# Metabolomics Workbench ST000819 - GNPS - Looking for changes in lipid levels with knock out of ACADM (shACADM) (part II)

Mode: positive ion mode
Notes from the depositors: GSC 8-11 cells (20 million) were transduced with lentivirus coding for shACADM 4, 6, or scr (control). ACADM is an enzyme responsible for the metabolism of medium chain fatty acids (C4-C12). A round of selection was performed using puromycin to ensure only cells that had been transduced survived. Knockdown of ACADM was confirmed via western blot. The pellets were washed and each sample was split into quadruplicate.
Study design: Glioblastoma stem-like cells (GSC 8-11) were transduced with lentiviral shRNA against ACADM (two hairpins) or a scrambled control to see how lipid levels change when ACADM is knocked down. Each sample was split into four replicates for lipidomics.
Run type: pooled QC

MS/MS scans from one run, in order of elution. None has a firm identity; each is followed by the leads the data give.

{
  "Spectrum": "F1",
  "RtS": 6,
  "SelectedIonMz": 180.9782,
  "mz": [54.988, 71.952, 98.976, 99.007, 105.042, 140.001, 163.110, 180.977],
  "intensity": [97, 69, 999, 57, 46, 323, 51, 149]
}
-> Reads as inorganic or metal-containing ion. (p = 0.80)

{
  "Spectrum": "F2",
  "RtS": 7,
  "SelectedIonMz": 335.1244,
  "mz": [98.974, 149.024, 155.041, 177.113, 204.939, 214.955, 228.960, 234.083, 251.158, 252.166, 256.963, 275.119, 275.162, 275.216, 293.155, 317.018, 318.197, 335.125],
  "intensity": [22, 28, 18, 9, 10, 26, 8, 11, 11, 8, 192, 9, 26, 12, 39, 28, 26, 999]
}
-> Composition C19H20NaO4+; not identified further. Another ion of the same compound would help confirm this.

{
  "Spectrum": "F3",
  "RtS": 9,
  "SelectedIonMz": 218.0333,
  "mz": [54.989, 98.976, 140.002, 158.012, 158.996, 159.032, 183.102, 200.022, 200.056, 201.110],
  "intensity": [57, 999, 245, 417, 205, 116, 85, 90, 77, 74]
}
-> Probably not a sample metabolite as such: calcium adduct ion, CaC6H12NO5+. (p = 0.62)

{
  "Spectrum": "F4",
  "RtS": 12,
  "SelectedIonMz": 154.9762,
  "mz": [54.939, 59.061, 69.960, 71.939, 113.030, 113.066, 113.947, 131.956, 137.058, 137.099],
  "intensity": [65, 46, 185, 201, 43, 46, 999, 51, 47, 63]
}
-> Reads as inorganic or metal-containing ion. (p = 0.80)

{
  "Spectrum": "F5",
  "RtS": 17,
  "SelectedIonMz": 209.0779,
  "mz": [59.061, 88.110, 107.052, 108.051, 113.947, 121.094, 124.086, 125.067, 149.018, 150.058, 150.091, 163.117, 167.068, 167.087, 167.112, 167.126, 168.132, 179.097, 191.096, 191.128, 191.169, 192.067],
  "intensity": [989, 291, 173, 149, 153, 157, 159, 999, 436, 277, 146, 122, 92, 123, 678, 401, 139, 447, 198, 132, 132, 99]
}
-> Fragments with one fitting formula: 59.061 C2H7N2+. Formula: undetermined. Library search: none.

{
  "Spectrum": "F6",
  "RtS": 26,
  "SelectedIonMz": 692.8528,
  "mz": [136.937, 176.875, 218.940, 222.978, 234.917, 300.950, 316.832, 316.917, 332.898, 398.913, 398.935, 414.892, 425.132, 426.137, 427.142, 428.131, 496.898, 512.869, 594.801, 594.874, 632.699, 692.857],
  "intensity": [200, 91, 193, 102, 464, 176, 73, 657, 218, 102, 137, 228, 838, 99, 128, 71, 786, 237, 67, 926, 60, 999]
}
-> Reads as inorganic or metal-containing ion. (p = 0.80)

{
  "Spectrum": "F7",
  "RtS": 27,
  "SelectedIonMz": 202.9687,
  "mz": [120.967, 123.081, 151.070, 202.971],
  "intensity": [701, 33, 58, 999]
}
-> Probably not a sample metabolite as such: salt cluster ion, C4H6O4Na2K+. (p = 0.97)

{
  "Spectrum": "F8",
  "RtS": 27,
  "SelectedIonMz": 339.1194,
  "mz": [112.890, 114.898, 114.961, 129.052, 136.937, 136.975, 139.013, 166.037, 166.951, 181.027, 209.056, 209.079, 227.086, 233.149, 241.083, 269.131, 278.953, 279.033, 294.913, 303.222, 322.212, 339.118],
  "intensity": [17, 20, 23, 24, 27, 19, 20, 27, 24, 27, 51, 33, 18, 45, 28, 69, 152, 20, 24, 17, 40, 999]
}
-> Fragments with one fitting formula: 139.013 C5H3N2O3+. Formula: undetermined. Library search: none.

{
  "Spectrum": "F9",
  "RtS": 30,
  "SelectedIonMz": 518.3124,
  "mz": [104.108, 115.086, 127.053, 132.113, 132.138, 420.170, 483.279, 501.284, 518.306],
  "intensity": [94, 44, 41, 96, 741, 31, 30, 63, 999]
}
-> Fragments with one fitting formula: 132.138 C7H18NO+, 132.113 C5H14N3O+, 115.086 C5H11N2O+, 104.108 C5H14NO+. Formula: undetermined. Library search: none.

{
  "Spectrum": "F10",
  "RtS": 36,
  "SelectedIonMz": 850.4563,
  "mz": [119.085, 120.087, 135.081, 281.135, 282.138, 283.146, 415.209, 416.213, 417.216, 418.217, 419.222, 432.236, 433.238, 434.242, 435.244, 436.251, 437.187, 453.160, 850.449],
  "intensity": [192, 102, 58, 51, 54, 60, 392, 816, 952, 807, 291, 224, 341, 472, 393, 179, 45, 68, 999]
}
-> Fragments with one fitting formula: 135.081 C9H11O+, 119.085 C9H11+. Formula: undetermined. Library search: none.

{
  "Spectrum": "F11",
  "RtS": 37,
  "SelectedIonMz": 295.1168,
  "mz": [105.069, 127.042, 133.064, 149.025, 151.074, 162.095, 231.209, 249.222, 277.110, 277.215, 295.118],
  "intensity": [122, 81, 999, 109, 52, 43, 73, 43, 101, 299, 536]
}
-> Mass differences fit C6H10O5 to 133.064. Fragments with one fitting formula: 105.069 C8H9+. Ranked ion formulas (unconfirmed): C16H15N4O2+, score 0.47. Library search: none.

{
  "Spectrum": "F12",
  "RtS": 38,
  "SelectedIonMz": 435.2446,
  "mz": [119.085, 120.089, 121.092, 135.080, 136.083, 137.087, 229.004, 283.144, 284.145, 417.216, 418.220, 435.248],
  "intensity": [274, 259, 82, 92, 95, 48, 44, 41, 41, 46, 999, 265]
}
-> Mass differences fit NH3 to 418.220. Fragments with one fitting formula: 119.085 C9H11+. Formula: undetermined. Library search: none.

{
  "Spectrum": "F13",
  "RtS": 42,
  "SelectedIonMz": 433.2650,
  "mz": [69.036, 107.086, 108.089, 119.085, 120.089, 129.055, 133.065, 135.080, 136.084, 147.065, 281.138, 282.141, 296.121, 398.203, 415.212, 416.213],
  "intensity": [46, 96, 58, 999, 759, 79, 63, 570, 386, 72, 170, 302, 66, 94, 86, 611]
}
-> Fragments with one fitting formula: 119.085 C9H11+, 107.086 C8H11+. Formula: undetermined. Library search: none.

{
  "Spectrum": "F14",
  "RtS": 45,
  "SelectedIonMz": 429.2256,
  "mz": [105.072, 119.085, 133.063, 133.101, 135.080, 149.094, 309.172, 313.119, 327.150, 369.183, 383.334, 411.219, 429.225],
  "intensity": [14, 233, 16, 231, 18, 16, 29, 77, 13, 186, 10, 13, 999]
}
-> Fragments with one fitting formula: 133.101 C10H13+, 119.085 C9H11+. Formula: undetermined. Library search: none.

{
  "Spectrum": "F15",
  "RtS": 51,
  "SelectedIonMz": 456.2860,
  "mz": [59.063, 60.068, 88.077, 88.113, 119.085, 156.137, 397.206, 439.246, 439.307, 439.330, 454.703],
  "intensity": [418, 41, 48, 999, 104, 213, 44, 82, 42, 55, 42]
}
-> Fragments with one fitting formula: 119.085 C9H11+, 88.113 C5H14N+. Formula: undetermined. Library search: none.

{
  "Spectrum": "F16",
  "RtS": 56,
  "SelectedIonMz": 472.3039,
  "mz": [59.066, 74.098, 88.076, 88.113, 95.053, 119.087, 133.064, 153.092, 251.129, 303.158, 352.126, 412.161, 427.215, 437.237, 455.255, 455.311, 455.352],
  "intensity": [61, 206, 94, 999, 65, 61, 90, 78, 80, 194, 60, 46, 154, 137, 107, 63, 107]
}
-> Fragments with one fitting formula: 153.092 C9H13O2+, 88.113 C5H14N+, 88.076 C4H10NO+. Ranked ion formulas (unconfirmed): C28H42NO5+, score 0.10. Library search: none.

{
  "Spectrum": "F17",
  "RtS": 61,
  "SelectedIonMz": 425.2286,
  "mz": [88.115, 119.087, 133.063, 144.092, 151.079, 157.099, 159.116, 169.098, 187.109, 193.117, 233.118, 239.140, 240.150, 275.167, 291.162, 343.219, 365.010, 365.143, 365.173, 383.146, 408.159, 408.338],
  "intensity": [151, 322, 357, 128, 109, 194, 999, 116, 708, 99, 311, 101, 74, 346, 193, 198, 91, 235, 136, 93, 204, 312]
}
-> Fragments with one fitting formula: 159.116 C12H15+, 119.087 C9H11+. Formula: undetermined. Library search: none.

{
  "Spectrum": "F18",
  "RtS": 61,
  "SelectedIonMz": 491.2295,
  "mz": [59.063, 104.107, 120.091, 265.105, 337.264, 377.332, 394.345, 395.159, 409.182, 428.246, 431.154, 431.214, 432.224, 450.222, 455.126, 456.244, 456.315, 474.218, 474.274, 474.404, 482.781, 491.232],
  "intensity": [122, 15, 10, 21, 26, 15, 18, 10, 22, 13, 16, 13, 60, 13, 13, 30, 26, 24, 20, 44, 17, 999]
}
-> Fragments with one fitting formula: 104.107 C5H14NO+. Formula: undetermined. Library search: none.

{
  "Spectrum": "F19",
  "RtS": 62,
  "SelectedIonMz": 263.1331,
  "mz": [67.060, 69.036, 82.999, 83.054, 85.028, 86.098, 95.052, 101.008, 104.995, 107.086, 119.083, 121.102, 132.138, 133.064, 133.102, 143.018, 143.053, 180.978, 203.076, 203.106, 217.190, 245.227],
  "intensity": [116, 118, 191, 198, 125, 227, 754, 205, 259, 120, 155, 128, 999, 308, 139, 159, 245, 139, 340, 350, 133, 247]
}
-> Fragments with one fitting formula: 133.102 C10H13+, 121.102 C9H13+, 107.086 C8H11+. Formula: undetermined. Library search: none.

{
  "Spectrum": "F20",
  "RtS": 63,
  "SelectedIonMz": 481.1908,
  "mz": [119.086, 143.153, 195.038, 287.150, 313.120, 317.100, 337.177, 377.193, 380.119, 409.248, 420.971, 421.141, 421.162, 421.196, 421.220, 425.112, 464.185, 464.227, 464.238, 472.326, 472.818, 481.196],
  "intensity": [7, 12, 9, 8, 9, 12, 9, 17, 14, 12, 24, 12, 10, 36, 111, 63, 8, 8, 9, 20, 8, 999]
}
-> Fragments with one fitting formula: 143.153 C8H19N2+, 119.086 C9H11+. Formula: undetermined. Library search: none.

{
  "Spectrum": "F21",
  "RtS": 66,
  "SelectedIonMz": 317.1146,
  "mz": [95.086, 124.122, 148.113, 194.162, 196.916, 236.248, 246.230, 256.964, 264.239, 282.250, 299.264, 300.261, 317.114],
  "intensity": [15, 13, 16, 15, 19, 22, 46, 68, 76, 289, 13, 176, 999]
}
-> Fragments with one fitting formula: 148.113 C10H14N+, 95.086 C7H11+. Formula: undetermined. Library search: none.

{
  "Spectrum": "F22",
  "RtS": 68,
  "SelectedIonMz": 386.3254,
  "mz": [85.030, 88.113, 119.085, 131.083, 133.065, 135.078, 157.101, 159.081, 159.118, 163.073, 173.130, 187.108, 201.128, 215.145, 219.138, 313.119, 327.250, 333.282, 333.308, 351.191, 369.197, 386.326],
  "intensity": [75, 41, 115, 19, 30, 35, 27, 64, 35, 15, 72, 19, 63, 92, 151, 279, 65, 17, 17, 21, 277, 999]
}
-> Best ion formula, uncertain: C22H44NO4+. The call may need more than this one scan.
